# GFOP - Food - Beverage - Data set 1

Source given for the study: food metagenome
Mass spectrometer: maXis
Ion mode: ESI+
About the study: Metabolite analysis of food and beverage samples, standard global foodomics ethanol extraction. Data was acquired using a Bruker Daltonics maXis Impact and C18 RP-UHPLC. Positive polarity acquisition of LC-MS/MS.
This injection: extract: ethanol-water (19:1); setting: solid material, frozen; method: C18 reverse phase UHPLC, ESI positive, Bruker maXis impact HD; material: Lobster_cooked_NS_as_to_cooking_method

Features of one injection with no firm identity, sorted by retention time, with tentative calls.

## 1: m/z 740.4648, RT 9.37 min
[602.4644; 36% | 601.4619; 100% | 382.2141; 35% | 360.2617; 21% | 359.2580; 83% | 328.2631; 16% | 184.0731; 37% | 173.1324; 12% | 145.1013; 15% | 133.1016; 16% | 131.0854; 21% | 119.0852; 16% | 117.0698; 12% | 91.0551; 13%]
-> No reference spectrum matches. Formula: undetermined. Fragments with one fitting formula: 173.1324 C13H17+, 145.1013 C11H13+, 133.1016 C10H13+, 131.0854 C10H11+, 119.0852 C9H11+, 117.0698 C9H9+.

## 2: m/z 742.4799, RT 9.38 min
[602.4651; 44% | 601.4612; 98% | 382.2143; 36% C20H33NO4P+ | 360.2610; 21% | 359.2578; 86% C23H35O3+ | 328.2632; 20% C22H34NO+ | 184.0734; 100% | 145.1006; 19% C11H13+ | 133.1014; 19% C10H13+ | 131.0853; 30% C10H11+ | 119.0858; 24% C9H11+ | 117.0703; 16% C9H9+ | 105.0704; 16% C8H9+ | 91.0548; 17% C7H7+]
-> Tentative composition C43H69NO7P+. (p = 0.66)

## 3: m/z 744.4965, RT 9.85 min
[603.4779; 7% C41H63O3+ (C2H8NO4P lost) | 386.2462; 12% C20H37NO4P+ | 360.2611; 12% | 359.2586; 50% C23H35O3+ | 288.2696; 3% | 201.1638; 3% | 185.0772; 3% | 184.0738; 100% | 145.1007; 3% | 133.1015; 4% | 131.0856; 4% | 119.0848; 4%]
-> Tentative composition C43H71NO7P+. Class: Glycerophospholipids. (p = 0.86)

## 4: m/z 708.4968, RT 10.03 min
[571.4698; 5% | 569.4782; 5% | 568.4803; 35% | 567.4778; 92% C38H63O3+ (C2H8NO4P lost) | 359.2590; 12% C23H35O3+ | 328.2634; 10% C22H34NO+ | 265.2517; 5% | 263.2368; 5% C18H31O+ | 185.0772; 5% | 184.0733; 100% | 173.0199; 5% | 111.1173; 7% C8H15+ | 97.1017; 11% C7H13+ | 83.0872; 4%]
-> Tentative composition C40H71NO7P+. Class: Glycerophospholipids. (p = 0.86)

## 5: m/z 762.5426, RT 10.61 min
[762.5448; 8% C44H77NO7P+ precursor | 760.5239; 12% | 702.4558; 8% | 701.4519; 18% | 624.5079; 7% | 623.5035; 18% | 577.4599; 6% C32H66O6P+ (C12H11NO lost) | 555.4776; 3% | 339.2892; 4% C21H39O3+ | 185.0760; 6% | 184.0735; 100% | 168.0783; 5% C5H15NO3P+ | 146.9816; 6%]
-> Tentative composition C44H77NO7P+. A better scan would help confirm this. (p = 0.67)

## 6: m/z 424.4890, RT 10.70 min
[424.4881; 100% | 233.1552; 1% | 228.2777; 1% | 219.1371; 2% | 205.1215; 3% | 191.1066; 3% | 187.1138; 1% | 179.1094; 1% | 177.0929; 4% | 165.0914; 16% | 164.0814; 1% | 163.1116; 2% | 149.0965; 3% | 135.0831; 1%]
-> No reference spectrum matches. Formula: undetermined. Fragments with one fitting formula: 165.0914 C10H13O2+, 149.0965 C10H13O+.

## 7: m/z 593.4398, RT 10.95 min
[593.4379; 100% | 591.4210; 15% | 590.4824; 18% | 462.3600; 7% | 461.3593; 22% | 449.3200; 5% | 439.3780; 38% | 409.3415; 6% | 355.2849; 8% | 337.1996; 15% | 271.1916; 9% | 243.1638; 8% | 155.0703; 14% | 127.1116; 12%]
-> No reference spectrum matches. Formula: undetermined. Fragments with one fitting formula: 155.0703 C8H11O3+, 127.1116 C8H15O+.
